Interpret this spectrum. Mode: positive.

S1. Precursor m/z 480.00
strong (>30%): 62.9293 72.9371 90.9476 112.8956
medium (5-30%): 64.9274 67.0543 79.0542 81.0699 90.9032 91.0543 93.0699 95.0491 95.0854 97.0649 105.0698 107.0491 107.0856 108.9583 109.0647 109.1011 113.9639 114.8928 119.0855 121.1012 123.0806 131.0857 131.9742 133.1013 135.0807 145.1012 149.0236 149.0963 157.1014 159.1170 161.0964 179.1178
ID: Likely metal adduct ion. A better scan would help confirm this. (p = 0.72). Elutes at 1026 s.

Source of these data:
Source given for the study: Water
Preparation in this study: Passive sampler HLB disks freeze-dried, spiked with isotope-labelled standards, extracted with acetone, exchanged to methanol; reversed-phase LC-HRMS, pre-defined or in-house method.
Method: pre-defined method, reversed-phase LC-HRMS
Material: drinking water passive sampler extract
